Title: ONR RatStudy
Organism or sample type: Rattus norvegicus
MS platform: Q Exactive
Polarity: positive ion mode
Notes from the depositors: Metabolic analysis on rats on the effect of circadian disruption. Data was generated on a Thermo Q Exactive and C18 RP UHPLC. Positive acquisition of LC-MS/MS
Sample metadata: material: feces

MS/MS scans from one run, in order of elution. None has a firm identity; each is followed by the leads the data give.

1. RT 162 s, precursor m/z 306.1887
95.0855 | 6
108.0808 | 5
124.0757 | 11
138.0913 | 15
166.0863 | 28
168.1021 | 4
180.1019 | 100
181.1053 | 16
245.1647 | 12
Small ions: 108.0808 C7H10N+, 95.0855 C7H11+.

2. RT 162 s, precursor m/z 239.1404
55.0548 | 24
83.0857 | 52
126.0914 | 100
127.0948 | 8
Ion C12H19N2O3+, likely [M+H]+ of C12H18N2O3; structure open.
Peaks: 55.0548 C4H7+; 83.0857 C6H11+; 126.0914 C7H12NO+

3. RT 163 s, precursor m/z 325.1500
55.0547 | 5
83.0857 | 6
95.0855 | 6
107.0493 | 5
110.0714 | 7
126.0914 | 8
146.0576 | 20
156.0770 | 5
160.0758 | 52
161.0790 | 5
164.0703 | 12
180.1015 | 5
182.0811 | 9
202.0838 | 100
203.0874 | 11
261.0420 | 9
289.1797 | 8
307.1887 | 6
Small ions: 95.0855 C7H11+, 83.0857 C6H11+.

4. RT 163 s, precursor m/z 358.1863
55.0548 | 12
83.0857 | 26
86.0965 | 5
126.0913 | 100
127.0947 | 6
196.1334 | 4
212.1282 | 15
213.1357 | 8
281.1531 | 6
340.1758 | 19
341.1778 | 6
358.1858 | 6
Ion formula probably C17H28NO7+. The call may need more than this one scan.
Peaks: 55.0548 C4H7+; 83.0857 C6H11+; 86.0965 C5H12N+; 126.0913 C7H12NO+; 196.1334 C11H18NO2+; 212.1282 C11H18NO3+; 340.1758 C17H26NO6+ (loss of H2O); 358.1858 C17H28NO7+ (precursor)

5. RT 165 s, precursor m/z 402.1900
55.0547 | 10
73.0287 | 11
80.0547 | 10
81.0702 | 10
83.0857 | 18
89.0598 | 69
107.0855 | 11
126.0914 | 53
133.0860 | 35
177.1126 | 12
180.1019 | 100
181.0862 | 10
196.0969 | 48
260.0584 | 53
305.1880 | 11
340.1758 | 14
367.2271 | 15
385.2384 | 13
Small ions: 107.0855 C8H11+, 89.0598 C4H9O2+, 83.0857 C6H11+, 81.0702 C6H9+, 73.0287 C3H5O2+, 55.0547 C4H7+. Ranked ion formulas (unconfirmed): C22H28NO6+ (score 0.27, explains 77%).

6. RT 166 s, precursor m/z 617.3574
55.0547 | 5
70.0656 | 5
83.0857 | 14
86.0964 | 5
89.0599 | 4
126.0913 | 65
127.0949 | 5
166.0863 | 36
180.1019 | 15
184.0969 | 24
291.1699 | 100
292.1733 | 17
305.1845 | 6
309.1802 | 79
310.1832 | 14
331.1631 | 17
The ion at 309.1802 would be the monomer if this is a proton-bound dimer. Small ions: 83.0857 C6H11+, 70.0656 C4H8N+, 55.0547 C4H7+.

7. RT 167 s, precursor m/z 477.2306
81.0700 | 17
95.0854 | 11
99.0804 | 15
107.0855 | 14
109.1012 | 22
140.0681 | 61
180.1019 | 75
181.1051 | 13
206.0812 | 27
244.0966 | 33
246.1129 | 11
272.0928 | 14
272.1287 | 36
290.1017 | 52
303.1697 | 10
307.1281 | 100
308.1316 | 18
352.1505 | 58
Small ions: 109.1012 C8H13+, 107.0855 C8H11+, 95.0854 C7H11+, 81.0700 C6H9+.

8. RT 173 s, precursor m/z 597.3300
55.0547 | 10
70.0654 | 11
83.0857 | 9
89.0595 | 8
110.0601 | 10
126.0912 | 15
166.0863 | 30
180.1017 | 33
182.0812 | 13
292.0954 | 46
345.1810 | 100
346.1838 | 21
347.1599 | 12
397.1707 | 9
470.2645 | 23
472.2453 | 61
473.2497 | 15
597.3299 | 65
Small ions: 89.0595 C4H9O2+, 83.0857 C6H11+, 70.0654 C4H8N+, 55.0547 C4H7+.
